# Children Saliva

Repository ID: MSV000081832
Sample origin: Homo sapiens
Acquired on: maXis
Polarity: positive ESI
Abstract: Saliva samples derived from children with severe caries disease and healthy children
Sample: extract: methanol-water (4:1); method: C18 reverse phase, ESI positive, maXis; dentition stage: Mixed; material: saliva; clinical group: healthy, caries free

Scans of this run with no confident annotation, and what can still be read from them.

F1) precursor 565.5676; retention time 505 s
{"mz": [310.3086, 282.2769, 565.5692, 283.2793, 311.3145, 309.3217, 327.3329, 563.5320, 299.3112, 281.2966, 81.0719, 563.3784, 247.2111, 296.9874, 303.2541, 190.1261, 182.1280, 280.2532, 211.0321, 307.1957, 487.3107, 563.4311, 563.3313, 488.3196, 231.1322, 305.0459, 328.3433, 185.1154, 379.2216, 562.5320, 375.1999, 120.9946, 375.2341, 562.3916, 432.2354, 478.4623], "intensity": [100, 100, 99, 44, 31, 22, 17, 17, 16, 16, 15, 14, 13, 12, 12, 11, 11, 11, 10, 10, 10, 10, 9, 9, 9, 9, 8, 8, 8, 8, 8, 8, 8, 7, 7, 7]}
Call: Ion formula probably C36H73N2O2+.

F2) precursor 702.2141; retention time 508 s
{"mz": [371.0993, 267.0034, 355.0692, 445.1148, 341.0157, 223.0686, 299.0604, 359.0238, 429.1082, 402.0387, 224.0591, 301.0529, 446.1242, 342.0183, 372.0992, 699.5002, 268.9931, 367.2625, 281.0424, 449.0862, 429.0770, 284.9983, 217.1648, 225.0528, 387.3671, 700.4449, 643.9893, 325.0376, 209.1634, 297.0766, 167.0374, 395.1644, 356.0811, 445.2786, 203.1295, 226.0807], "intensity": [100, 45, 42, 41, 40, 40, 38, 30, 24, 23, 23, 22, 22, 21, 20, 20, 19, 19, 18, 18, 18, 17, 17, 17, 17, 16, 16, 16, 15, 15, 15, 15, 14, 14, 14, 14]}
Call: Reads as siloxane background ion. This scan alone may not settle the call. Confidence 0.93.

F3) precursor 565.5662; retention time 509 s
{"mz": [282.2791, 310.3096, 565.5651, 299.3056, 311.3130, 327.3416, 283.2785, 525.3152, 309.3271, 281.2936, 503.3336, 504.3258, 312.3171, 391.1971, 563.3893, 392.1992, 239.1994, 246.9200, 549.4225, 120.9925, 307.1113, 251.1303, 91.0563, 101.0755, 363.1625, 504.4362, 317.1743, 96.0876, 297.2893, 303.1198, 527.1177, 335.1359, 536.3503, 243.2445, 300.3095], "intensity": [100, 94, 89, 26, 22, 19, 17, 16, 16, 10, 9, 8, 8, 6, 6, 6, 5, 4, 4, 4, 4, 3, 3, 3, 3, 3, 3, 3, 3, 3, 3, 3, 3, 3, 3], "ion": ["C18H36NO+", "C20H40NO+", "precursor", "C18H39N2O+", "", "", "", "", "C20H41N2+", "C18H37N2+", "", "", "", "", "", "", "C15H27O2+", "", "", "", "", "", "", "", "", "", "", "", "", "", "", "", "", "", ""]}
Call: Tentatively N-[2-(hexadecanoylamino)ethyl]octadecanamide, CCCCCCCCCCCCCCCCCC(=O)NCCNC(=O)CCCCCCCCCCCCCCC or a related isomer (C36H72N2O2, [M+H]+). This scan alone may not settle the call. Confidence 0.69.
Ranked candidates for C36H72N2O2 [M+H]+: N-[2-(hexadecanoylamino)ethyl]octadecanamide, CCCCCCCCCCCCCCCCCC(=O)NCCNC(=O)CCCCCCCCCCCCCCC 0.69 | not listed 0.31

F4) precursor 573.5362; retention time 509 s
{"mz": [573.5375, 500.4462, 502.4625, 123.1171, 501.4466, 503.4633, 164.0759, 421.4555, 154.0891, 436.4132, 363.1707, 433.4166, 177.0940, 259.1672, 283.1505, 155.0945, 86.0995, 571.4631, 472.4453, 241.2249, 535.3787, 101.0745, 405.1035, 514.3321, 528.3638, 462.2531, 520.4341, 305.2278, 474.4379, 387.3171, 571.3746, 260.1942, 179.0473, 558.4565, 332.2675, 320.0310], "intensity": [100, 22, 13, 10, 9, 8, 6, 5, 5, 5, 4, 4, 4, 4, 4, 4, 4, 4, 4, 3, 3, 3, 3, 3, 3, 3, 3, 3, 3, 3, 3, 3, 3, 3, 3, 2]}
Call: Low-mass fragments fit 123.1171 C9H15+. Formula candidates: C37H69N2O2+ 0.16. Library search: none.

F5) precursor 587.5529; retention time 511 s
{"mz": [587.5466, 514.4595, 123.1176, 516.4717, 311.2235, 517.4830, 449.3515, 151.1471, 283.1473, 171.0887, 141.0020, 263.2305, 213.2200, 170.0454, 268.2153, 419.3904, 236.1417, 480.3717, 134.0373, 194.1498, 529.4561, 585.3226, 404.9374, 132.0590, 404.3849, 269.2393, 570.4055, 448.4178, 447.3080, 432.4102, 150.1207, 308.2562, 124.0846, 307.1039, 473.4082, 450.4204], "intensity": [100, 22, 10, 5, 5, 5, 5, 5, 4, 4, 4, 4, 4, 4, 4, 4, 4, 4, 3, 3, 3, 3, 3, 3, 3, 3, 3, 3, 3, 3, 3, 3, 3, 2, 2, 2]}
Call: Formula candidates: C38H71N2O2+ 0.61. Top candidate: [M+H]+ of C38H70N2O2. Assuming C38H71N2O2+: assigned ions: 514.4595 C34H60NO2+, 473.4082 C30H53N2O2+, 448.4178 C29H54NO2+, 419.3904 C28H51O2+, 308.2562 C19H34NO2+, 213.2200 C14H29O+, 151.1471 C11H19+, 123.1176 C9H15+. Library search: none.

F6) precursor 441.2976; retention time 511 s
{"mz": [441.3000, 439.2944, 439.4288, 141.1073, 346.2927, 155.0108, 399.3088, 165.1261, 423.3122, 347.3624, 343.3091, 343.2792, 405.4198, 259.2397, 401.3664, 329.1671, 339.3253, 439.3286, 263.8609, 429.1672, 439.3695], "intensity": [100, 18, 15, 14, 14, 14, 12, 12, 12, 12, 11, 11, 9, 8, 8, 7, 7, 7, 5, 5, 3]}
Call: Composition C26H42NaO4+; not identified further. This ion alone may not settle the call.

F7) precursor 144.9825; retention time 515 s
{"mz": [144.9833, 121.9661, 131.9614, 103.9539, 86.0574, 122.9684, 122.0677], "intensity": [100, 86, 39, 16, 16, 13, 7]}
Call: Probably not a sample metabolite as such: iron adduct ion, FeC3H7NO2+. Confidence 0.95.

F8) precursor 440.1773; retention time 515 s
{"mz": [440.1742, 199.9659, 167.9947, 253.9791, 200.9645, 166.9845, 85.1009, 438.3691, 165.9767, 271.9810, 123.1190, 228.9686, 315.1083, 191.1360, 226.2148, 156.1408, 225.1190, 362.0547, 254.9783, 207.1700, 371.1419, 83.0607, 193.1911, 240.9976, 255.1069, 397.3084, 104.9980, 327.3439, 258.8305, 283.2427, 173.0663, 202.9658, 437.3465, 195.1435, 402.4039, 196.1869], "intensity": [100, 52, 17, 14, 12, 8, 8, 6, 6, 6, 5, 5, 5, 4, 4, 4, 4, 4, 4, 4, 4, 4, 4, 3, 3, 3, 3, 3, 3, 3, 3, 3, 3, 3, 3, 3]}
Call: Ion formula probably C22H34NO2S3+. This scan alone may not settle the call.

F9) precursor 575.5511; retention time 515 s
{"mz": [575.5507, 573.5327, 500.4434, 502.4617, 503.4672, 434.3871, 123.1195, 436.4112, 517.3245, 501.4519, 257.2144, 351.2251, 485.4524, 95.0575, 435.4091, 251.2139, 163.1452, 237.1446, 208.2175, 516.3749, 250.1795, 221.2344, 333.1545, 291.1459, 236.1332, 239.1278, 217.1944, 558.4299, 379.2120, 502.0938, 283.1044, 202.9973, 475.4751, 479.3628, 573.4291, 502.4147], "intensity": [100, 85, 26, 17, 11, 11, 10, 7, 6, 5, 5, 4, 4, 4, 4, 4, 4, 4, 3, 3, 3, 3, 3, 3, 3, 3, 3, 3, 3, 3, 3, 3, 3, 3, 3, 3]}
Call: Formula candidates: C37H71N2O2+ 0.11. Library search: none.

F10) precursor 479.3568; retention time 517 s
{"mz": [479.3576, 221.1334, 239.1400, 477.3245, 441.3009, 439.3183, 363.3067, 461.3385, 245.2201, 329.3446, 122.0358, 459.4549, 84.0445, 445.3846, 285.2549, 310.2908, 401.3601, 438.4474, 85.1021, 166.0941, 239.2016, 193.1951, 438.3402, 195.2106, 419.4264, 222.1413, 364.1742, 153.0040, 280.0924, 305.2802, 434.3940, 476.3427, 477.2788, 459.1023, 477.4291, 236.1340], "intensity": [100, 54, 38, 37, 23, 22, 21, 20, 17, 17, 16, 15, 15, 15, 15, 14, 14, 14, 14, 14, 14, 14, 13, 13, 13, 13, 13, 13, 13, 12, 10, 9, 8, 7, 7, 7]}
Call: Low-mass fragments fit 85.1021 C6H13+, 84.0445 C4H6NO+. Commonly read as 84.0445 (glutamate or glutamine fragment), though other structures fit. No formula scored well. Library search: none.

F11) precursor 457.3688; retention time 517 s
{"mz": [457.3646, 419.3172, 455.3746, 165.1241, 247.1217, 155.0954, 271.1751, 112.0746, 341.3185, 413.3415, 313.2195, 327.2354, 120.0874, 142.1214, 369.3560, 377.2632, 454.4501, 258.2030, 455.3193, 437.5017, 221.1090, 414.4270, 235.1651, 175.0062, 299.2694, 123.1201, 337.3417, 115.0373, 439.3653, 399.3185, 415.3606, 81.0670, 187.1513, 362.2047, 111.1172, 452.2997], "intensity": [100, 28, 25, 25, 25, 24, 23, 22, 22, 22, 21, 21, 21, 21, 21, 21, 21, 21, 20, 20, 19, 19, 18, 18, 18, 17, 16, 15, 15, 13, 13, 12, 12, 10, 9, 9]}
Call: Ion formula probably C30H49O3+. This scan alone may not settle the call. Much of the strong signal is not assigned to this ion.

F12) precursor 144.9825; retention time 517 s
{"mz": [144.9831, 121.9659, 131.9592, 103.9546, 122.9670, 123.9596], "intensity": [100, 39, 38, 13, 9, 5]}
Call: Reads as inorganic or metal-containing ion. Confidence 0.80.

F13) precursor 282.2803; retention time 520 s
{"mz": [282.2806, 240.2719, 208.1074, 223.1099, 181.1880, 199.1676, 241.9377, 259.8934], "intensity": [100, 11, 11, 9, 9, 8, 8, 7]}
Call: Ion formula probably C18H36NO+.

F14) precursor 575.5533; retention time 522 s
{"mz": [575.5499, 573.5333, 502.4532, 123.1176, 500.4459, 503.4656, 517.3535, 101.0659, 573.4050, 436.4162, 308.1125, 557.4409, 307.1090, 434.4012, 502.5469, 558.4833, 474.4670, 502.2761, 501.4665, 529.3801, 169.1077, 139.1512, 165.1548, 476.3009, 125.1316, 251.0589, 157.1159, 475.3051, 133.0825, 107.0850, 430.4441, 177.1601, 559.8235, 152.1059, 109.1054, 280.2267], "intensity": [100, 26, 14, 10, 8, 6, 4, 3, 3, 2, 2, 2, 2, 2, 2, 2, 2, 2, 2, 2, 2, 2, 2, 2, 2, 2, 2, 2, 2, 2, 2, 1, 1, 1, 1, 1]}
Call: Low-mass fragments fit 169.1077 C7H13N4O+, 125.1316 C9H17+, 123.1176 C9H15+, 107.0850 C8H11+. No formula scored well. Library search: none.

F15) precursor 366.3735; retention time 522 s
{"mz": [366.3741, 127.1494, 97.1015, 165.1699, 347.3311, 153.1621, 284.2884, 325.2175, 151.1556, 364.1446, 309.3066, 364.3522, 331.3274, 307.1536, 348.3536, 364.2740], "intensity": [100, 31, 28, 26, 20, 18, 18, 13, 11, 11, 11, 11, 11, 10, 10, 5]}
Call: Ion formula probably C24H48NO+.
